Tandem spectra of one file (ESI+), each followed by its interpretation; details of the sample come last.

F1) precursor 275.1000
95.0605 | 2 / 107.0492 | 2 / 113.0710 | 42 [C5H9N2O+] / 124.0369 | 2 / 129.0312 | 34 [C7H6NaO+] / 151.0480 | 35 [C5H8N2NaO2+] / 152.0320 | 83 [C5H7NNaO3+] / 230.0790 | 14 [C11H13NNaO3+ loss of CH3NO] / 257.0641 | 2 / 257.0900 | 50 [C12H14N2NaO3+ loss of H2O] / 258.0735 | 7 [C12H13NNaO4+ loss of NH3] / 275.1003 | 100 [C12H16N2NaO4+ (precursor)]
Annotation?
Tentative composition C12H16N2NaO4+. Estimated probability 0.54. Observed at 32 s.
Structure candidates for C12H16N2O4 [M+Na]+, most likely first: NC(CCC(=O)NCc1ccccc1O)C(=O)O, p=21%; NC(CCC(=O)NCc1ccc(O)cc1)C(=O)O, p=10%; none of these, p=69%

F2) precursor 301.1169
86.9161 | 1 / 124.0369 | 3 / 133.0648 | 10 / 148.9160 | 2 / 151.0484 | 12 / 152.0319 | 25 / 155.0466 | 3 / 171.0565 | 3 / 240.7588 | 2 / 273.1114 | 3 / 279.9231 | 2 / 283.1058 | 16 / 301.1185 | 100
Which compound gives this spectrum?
Neutral losses: H2O to 283.1058. No formula scored well. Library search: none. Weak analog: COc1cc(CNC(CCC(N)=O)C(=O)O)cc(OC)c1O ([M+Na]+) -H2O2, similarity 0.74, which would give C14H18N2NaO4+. Observed at 87 s.

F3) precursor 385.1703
81.0337 | 9 [C5H5O+] / 85.0286 | 100 [C4H5O2+] / 87.0444 | 2 / 91.0390 | 5 [C3H7O3+] / 97.0285 | 47 [C5H5O2+] / 99.0442 | 4 [C5H7O2+] / 101.0599 | 2 / 103.0389 | 2 / 107.0490 | 12 [C7H7O+] / 109.0283 | 10 [C6H5O2+] / 115.0391 | 28 [C5H7O3+] / 127.0390 | 37 [C6H7O3+] / 130.0502 | 10 / 133.0497 | 28 [C5H9O4+] / 145.0496 | 57 [C6H9O4+] / 163.0600 | 12 [C6H11O5+] / 164.0707 | 2 / 169.0859 | 13 [C9H13O3+] / 187.0965 | 2 / 208.0607 | 11 / 223.0589 | 2 / 253.1280 | 7 [C10H21O7+] / 331.1296 | 2
Identity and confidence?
C15H29O11+; most likely C15H28O11 as [M+H]+. No structure assigned. Estimated probability 0.73. Observed at 32 s.

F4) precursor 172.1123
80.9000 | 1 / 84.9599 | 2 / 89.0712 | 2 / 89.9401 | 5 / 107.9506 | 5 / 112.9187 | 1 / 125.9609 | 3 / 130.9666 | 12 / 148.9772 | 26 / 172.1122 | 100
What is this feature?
Likely inorganic or metal-containing ion. Estimated probability 0.80. Observed at 86 s.

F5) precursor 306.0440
88.0216 | 6 [C3H6NS+] / 107.0493 | 9 [C7H7O+] / 108.0527 | 2 / 143.9915 | 16 [C3H7NNaS2+] / 185.0422 | 79 / 306.0439 | 100 [C9H17NNaO5S2+ (precursor)]
What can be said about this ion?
Likely CN(C)C(=S)SC1OC(CO)C(O)C(O)C1O (C9H17NO5S2, [M+Na]+). Estimated probability 0.75. Observed at 35 s.
Structure candidates for C9H17NO5S2 [M+Na]+, most likely first: CN(C)C(=S)SC1OC(CO)C(O)C(O)C1O, p=75%; none of these, p=25%

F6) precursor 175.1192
88.0217 | 9 / 112.0871 | 9 [C5H10N3+ loss of CH5NO2] / 116.0707 | 70 [C5H10NO2+ (*CCCC(N)C(=O)O)] / 129.0483 | 6 / 130.0322 | 9 / 130.0976 | 23 [C5H12N3O+ loss of CH3NO] / 157.1089 | 4 [C6H13N4O+ loss of H2O] / 158.0927 | 28 [C6H12N3O2+ loss of NH3] / 175.1192 | 100 [C6H15N4O2+ (precursor)]
Identity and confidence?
Likely Arginine, NC(N)=NCCCC(N)C(=O)O (C6H14N4O2, [M+H]+). Likely class: Carboxylic acids and derivatives. Estimated probability 0.72. Observed at 35 s.
Structure candidates for C6H14N4O2 [M+H]+, most likely first: Arginine, NC(N)=NCCCC(N)C(=O)O, p=72%; none of these, p=28%

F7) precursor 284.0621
85.0286 | 6 [C4H5O2+] / 88.0217 | 37 [C3H6NS+] / 122.0093 | 100 [C3H8NS2+] / 130.0500 | 3 / 131.0534 | 2 / 137.0597 | 8 [C8H9O2+] / 138.0631 | 11 / 147.0765 | 3
Identity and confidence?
Likely CN(C)C(=S)SC1OC(CO)C(O)C(O)C1O (C9H17NO5S2, [M+H]+). Likely class: Organooxygen compounds. Estimated probability 0.71. Observed at 37 s.
Structure candidates for C9H17NO5S2 [M+H]+, most likely first: CN(C)C(=S)SC1OC(CO)C(O)C(O)C1O, p=71%; none of these, p=29%

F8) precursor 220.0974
91.0544 | 100 [C7H7+] / 220.0974 | 62 [C12H14NO3+ (precursor)]
Which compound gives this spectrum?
Composition C12H14NO3+; not identified further. This scan alone may not settle the call. Estimated probability 0.94. Observed at 82 s.

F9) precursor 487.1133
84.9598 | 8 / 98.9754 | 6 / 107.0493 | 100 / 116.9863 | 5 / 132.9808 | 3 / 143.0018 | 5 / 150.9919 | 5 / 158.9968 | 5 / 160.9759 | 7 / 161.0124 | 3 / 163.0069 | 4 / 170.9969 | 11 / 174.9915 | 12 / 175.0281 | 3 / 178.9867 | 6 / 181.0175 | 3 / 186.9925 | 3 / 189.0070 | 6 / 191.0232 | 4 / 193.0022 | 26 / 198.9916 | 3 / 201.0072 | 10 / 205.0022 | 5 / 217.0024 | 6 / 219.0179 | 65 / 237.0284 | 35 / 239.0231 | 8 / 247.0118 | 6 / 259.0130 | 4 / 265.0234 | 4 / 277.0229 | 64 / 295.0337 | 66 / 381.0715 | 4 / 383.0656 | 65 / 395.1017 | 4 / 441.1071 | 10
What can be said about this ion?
Neutral losses: CH2O2 to 441.1071. By mass alone: 107.0493 C7H7O+. No formula scored well. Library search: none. Observed at 94 s.

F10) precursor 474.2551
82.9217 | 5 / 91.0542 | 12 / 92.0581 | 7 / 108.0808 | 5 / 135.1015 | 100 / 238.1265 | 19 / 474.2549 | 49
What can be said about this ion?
By mass alone: 135.1015 C6H15O3+, 108.0808 C7H10N+, 91.0542 C7H7+. No formula scored well. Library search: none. Observed at 70 s.

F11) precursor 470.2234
85.0285 | 16 [C4H5O2+] / 113.0600 | 18 [C6H9O2+] / 131.0704 | 100 [C6H11O3+] / 145.0498 | 8 [C6H9O4+] / 179.0493 | 5 [C13H7O+] / 293.1234 | 20 [C12H21O8+] / 329.9958 | 4 / 470.2230 | 54 [C19H36NO12+ (precursor)]
Which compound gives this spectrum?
C19H36NO12+; most likely C19H32O12 as [M+NH4]+. No structure assigned. Estimated probability 0.72. Observed at 32 s.

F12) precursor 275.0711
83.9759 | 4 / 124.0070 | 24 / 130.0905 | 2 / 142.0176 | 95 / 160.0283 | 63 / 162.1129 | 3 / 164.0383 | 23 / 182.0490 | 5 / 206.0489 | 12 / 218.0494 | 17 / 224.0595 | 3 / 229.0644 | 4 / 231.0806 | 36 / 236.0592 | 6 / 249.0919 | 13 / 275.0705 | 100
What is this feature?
Likely calcium adduct ion: CaC12H15N2O3+. Estimated probability 0.83. Observed at 73 s.

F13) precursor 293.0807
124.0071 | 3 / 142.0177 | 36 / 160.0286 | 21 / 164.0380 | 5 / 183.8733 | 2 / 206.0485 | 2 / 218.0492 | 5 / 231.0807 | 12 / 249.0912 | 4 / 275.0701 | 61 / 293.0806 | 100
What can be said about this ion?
Likely calcium adduct ion: CaC12H17N2O4+. Estimated probability 0.71. Observed at 70 s.

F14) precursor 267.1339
84.0445 | 17 [C4H6NO+] / 121.0648 | 100 [C8H9O+ (*CCc1ccc(O)cc1)] / 130.0502 | 22 [C5H8NO3+ (*C(=O)CCC(N)C(=O)O)] / 138.0913 | 23 [C8H12NO+ (*NCCc1ccc(O)cc1)] / 221.1285 | 7 [C12H17N2O2+ loss of CH2O2] / 250.1073 | 23 [C13H16NO4+ loss of NH3] / 267.1340 | 16 [C13H19N2O4+ (precursor)]
Best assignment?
Likely gamma-glutamyltyramine, NC(CCC(=O)NCCc1ccc(O)cc1)C(=O)O (C13H18N2O4, [M+H]+). Likely class: Carboxylic acids and derivatives. Estimated probability 0.72. Observed at 40 s.
Structure candidates for C13H18N2O4 [M+H]+, most likely first: gamma-glutamyltyramine, NC(CCC(=O)NCCc1ccc(O)cc1)C(=O)O, p=72%; NC(=O)CCC(NCCc1ccc(O)cc1)C(=O)O, p=3%; none of these, p=25%

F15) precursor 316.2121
84.0811 | 3 / 85.0651 | 3 / 99.0440 | 3 / 102.0914 | 5 [C5H12NO+] / 115.0392 | 4 [C5H7O3+] / 159.0657 | 27 [C7H11O4+] / 176.0914 | 23 [C7H14NO4+] / 216.1234 | 91 [C10H18NO4+] / 316.2121 | 100 [C16H30NO5+ (precursor)]
What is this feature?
[M+H]+ of C16H29NO5; best candidate, uncertain: COC(=O)CCC(=O)OCCN1C(C)(C)CC(O)CC1(C)C. Estimated probability 0.66. Observed at 89 s.
Structure candidates for C16H29NO5 [M+H]+, most likely first: COC(=O)CCC(=O)OCCN1C(C)(C)CC(O)CC1(C)C, p=66%; C=C(CC(=O)OC)OOCCN1C(C)(C)CC(O)CC1(C)C, p=6%; COC(=O)CCC(=O)OCCN1C(C)(C)CCC(O)C1(C)C, p=3%; none of these, p=25%

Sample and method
Sample origin: Cucumis melo
MS platform: Q Exactive
Sample: material: root, end section; treatment: uninoculated control; time: 5 days
Study: bacterized roots
Keywords: Bacterized melon roots
